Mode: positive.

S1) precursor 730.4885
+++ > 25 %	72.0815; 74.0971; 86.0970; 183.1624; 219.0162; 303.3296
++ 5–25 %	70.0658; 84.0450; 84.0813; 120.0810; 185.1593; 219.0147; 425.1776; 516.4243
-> Candidate ion formulas, none certain: C42H68NO9+ 0.66. The first would be C42H67NO9 as [M+H]+. Under C42H68NO9+: peaks explained: 219.0147 C7H7O8+, 120.0810 C8H10N+, 86.0970 C5H12N+, 84.0813 C5H10N+, 84.0450 C4H6NO+, 74.0971 C4H12N+, 72.0815 C4H10N+, 70.0658 C4H8N+. RT = 25 s

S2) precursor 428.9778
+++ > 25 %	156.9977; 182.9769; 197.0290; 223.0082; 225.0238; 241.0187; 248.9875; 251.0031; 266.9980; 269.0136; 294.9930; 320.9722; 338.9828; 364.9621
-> Mass differences fit CH2O2 + H2O to 364.9621. Candidate ion formulas, none certain: C17H11Cl2O9+ 0.54. Under C17H11Cl2O9+: main product ions: 364.9621 C16H7Cl2O6+, 338.9828 C15H9Cl2O5+, 320.9722 C15H7Cl2O4+, 294.9930 C14H9Cl2O3+, 266.9980 C13H9Cl2O2+, 251.0031 C13H9Cl2O+, 248.9875 C13H7Cl2O+, 156.9977 C2H5O8+. RT = 114 s

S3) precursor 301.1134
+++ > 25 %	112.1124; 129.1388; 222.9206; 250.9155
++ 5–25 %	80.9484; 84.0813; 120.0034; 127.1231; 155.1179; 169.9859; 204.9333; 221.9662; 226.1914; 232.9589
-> Small ions: 84.0813 C5H10N+. RT = 80 s

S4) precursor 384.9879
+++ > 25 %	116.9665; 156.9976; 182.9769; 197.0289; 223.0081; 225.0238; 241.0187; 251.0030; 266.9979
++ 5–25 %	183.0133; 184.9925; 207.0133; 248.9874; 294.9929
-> Not annotated. RT = 120 s

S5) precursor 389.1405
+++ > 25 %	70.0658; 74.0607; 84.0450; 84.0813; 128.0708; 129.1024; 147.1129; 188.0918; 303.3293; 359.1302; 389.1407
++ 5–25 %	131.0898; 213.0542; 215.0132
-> Mass differences fit CH2O to 359.1302. Small ions: 147.1129 C6H15N2O2+, 129.1024 C6H13N2O+, 128.0708 C6H10NO2+, 84.0813 C5H10N+, 84.0450 C4H6NO+, 74.0607 C3H8NO+, 70.0658 C4H8N+. Often a marker: 84.0813 (lysine or pipecolate immonium), 84.0450 (glutamate or glutamine fragment), 70.0658 (proline immonium); isomers are possible. RT = 95 s

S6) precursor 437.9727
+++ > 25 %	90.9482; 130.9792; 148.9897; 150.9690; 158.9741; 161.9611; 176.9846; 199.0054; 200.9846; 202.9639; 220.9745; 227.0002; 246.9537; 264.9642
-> Likely inorganic or metal-containing ion. (p = 0.80). RT = 110 s

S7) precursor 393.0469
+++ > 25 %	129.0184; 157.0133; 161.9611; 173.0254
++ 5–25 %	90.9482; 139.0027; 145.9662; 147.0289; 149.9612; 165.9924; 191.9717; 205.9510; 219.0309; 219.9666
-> Likely inorganic or metal-containing ion. (p = 0.80). RT = 100 s

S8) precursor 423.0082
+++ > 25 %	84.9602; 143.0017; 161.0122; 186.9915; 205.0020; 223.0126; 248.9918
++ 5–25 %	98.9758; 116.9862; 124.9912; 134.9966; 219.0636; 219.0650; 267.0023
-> Likely metal adduct ion. (p = 0.62). RT = 147 s

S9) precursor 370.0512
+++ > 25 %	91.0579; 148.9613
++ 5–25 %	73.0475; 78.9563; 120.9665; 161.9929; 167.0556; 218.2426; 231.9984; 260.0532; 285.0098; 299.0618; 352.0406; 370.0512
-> Ion formula C11H18KNNaO9+; adduct and structure open. This ion alone may not settle the call. Much of the strong signal is not assigned to this ion. RT = 88 s

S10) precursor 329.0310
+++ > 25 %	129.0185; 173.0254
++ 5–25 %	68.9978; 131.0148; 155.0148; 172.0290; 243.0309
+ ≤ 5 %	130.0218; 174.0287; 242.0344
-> Mass differences fit C3H2O3 to 243.0309. Small ions: 129.0185 C5H5O4+. RT = 106 s

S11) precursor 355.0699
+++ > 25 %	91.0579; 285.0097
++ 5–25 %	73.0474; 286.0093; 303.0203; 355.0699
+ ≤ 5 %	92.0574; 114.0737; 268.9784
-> Likely siloxane background ion. (p = 0.95). RT = 38 s

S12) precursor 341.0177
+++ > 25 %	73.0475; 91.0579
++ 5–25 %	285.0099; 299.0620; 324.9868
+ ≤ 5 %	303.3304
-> Candidate ion formulas, none certain: C14H14ClN2O2S2+ 0.74. The first would be C14H13ClN2O2S2 as [M+H]+. RT = 11 s

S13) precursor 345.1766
+++ > 25 %	129.1024 [C6H13N2O+]; 240.1342 [C11H18N3O3+]
++ 5–25 %	84.0813 [C5H10N+]; 130.1057; 222.1237 [C11H16N3O2+]; 345.1768 [C14H25N4O6+ (precursor)]
+ ≤ 5 %	139.0867; 258.1448 [C11H20N3O4+ loss of C3H5NO2]
-> Ion C14H25N4O6+, likely [M+H]+ of C14H24N4O6; structure open. Likely class: Polypeptides. (p = 0.89). RT = 93 s.
Structure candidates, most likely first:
- 45% NCCCCC(NC(=O)C1CCC(=O)N1)C(=O)NC(CO)C(=O)O as [M+H]+
- 24% Glu-Lys-Ser, NCCCCC(NC(=O)C(N)CCC(=O)O)C(=O)NC(CO)C(=O)O as [M+H-H2O]+
- 31% not listed

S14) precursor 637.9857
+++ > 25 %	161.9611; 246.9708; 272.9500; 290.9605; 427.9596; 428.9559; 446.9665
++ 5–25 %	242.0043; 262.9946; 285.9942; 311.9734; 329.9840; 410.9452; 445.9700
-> Likely inorganic or metal-containing ion. (p = 0.80). RT = 107 s

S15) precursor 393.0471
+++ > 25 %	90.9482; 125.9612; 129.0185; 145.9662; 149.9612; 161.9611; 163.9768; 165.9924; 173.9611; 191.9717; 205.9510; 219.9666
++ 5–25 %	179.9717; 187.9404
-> Likely inorganic or metal-containing ion. (p = 0.80). RT = 134 s

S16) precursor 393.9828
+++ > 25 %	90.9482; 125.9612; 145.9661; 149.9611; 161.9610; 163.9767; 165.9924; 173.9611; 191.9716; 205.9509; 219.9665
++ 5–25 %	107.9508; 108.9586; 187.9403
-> Likely inorganic or metal-containing ion. (p = 0.80). RT = 120 s

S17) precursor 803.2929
+++ > 25 %	138.0552 [C7H8NO2+]; 167.0340 [C8H7O4+]; 168.0657 [C8H10NO3+]; 186.0762 [C8H12NO4+]; 204.0869 [C8H14NO5+]; 274.0922 [C11H16NO7+]; 303.3292
++ 5–25 %	60.0452 [C2H6NO+]; 72.0814 [C4H10N+]; 126.0552 [C6H8NO2+]; 210.0608 [C6H12NO7+]; 292.1026 [C11H18NO8+]; 366.1397 [C14H24NO10+]; 654.9032
-> Ion C31H51N2O22+, likely [M+H-H2O]+ of C31H52N2O23; structure open. (p = 0.84). RT = 99 s.
Structure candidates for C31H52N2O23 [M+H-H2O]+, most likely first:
- 11% Glycan 3'-Sialyl Lewis X, CC(=O)NC1C(O)CC(OC2C(O)C(CO)OC(OC3C(CO)OC(O)C(NC(C)=O)C3OC3OC(C)C(O)C(O)C3O)C2O)(C(=O)O)OC1C(O)C(O)CO
- 7% CA19-9, CC(=O)NC(C=O)C(OC1OC(CO)C(O)C(OC2(C(=O)O)CC(O)C(NC(C)=O)C(C(O)C(O)CO)O2)C1O)C(OC1OC(C)C(O)C(O)C1O)C(O)CO
- 82% not listed

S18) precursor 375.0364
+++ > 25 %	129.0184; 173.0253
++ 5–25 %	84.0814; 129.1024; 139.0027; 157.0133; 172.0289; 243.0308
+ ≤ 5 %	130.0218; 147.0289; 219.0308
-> Small ions: 129.1024 C6H13N2O+, 129.0184 C5H5O4+, 84.0814 C5H10N+. Candidate ion formulas, none certain: C13H10F3N4O4S+ 0.10. RT = 105 s

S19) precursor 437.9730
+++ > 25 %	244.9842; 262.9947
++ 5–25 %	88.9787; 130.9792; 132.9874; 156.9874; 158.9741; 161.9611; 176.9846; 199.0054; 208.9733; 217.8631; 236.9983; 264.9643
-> Likely inorganic or metal-containing ion. (p = 0.80). RT = 137 s

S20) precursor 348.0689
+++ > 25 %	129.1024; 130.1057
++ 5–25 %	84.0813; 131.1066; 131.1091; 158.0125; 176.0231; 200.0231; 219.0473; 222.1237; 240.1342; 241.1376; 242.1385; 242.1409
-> Small ions: 129.1024 C6H13N2O+, 84.0813 C5H10N+. Often a marker: 84.0813 (lysine or pipecolate immonium); isomers are possible. RT = 91 s

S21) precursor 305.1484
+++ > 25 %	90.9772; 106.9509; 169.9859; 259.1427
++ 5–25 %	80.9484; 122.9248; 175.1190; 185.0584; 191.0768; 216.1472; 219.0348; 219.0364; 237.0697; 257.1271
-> Mass differences fit CH2O2 to 259.1427. RT = 81 s

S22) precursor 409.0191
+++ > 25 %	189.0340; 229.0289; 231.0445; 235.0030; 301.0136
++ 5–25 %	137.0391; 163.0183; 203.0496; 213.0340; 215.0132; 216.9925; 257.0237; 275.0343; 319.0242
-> Likely metal adduct ion. This scan alone may not settle the call. (p = 0.74). RT = 115 s

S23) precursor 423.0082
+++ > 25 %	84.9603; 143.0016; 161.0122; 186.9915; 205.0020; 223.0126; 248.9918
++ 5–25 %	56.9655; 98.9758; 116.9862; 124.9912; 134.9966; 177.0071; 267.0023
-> Likely metal adduct ion. (p = 0.62). RT = 112 s

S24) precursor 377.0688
+++ > 25 %	377.0690 [C12H18NaO12+ (precursor)]
++ 5–25 %	84.0450; 103.0394 [C4H7O3+]; 203.0527 [C6H12NaO6+]; 215.0163 [C6H8NaO7+]; 287.0738 [C10H16NaO8+ loss of C2H2O4]; 317.0480 [C10H14NaO10+ loss of C2H4O2]; 359.0584 [C12H16NaO11+ loss of H2O]
+ ≤ 5 %	85.0290 [C4H5O2+]; 126.0552; 129.0184 [C5H5O4+]; 227.0527 [C8H12NaO6+]; 331.0635 [C11H16NaO10+ loss of CH2O2]; 341.0479
-> Ion C12H18NaO12+, likely [M+Na]+ of C12H18O12; structure open. (p = 0.98). RT = 95 s.
Structure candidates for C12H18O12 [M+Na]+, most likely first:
- 17% O=CC(O)C(O)C(O)C(O)COC(=O)CC(O)(CC(=O)O)C(=O)O
- 6% O=C(O)CC(O)(CC(=O)OCC1OC(O)C(O)C(O)C1O)C(=O)O (in silico)
- 77% not listed

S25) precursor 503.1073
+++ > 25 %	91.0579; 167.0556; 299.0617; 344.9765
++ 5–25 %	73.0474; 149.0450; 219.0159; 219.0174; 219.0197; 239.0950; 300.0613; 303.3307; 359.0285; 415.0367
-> Likely siloxane background ion. (p = 0.95). RT = 6 s

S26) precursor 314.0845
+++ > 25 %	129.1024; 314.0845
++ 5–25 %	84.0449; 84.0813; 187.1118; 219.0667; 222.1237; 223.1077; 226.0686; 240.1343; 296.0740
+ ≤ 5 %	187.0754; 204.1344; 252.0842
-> Ion formula C11H17NNaO8+; adduct and structure open. This scan alone may not settle the call. Much of the strong signal is not assigned to this ion. RT = 92 s

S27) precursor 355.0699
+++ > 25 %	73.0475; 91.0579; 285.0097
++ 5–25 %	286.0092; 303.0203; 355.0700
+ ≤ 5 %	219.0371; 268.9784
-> Likely siloxane background ion. (p = 0.95). RT = 69 s

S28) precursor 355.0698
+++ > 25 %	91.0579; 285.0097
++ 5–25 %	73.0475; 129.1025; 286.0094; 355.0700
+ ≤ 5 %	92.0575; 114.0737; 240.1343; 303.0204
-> Likely siloxane background ion. (p = 0.95). RT = 141 s

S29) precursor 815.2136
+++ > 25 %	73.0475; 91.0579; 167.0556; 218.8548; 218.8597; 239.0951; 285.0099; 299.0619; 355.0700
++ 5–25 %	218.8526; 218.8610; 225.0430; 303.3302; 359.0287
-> Likely siloxane background ion. (p = 0.95). RT = 16 s

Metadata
Source: Vipera
Instrument: Q Exactive HF
Preparation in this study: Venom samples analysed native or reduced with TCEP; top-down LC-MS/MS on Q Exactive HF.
Treatment: native (not reduced)
Material: venom
Study: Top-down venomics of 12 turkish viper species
